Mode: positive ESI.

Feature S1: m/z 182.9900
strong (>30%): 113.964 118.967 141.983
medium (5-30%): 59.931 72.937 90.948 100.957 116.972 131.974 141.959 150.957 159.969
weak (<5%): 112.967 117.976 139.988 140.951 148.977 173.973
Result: Likely inorganic or metal-containing ion. Retention 11.9 min.

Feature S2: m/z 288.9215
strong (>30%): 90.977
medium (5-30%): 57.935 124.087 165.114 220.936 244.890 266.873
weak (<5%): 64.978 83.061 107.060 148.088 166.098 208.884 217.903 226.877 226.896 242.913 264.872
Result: Likely inorganic or metal-containing ion. Retention 11.9 min.

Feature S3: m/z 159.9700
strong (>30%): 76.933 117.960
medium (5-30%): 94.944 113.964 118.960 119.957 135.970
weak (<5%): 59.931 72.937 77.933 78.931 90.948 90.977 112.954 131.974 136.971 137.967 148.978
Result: Likely inorganic or metal-containing ion. Retention 11.9 min.

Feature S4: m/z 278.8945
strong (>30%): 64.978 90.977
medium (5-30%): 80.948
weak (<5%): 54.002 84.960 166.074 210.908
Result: Likely inorganic or metal-containing ion. Retention 11.9 min.

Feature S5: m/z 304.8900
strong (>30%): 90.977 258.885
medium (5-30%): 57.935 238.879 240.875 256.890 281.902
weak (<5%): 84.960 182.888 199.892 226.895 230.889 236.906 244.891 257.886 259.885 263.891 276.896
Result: Likely inorganic or metal-containing ion. Retention 11.9 min.

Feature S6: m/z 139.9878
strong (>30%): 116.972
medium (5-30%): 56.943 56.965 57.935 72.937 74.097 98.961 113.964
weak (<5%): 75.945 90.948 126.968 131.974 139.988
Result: Likely inorganic or metal-containing ion. A better scan would help confirm this. Retention 11.9 min.

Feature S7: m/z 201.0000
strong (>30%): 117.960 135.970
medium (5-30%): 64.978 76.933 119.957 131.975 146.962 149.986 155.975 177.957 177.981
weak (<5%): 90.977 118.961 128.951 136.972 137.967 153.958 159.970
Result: Likely inorganic or metal-containing ion. Retention 11.9 min.

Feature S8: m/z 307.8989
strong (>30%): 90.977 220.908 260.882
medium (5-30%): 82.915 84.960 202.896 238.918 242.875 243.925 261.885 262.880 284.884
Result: Likely inorganic or metal-containing ion. Retention 12.0 min.

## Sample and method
Organism or sample type: Rattus norvegicus
Mass spectrometer: Q Exactive
Preparation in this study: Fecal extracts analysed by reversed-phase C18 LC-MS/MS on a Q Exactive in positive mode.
Study design: Fecal metabolomics of rats on a control or prebiotic diet, housed under normal light-dark cycles (NLD) or chronic disruption of rhythms (CDR), with sleep disruption (SD) or home cage (HC) conditions. The study asks how diet and circadian disruption change the gut metabolome.
Treatment: prebiotic diet
Setting: normal light-dark cycle
Material: feces
Project: ONR Primary - Rat - fecal
Keywords: ONR, Stool, metabolomics, sleep, GNPS
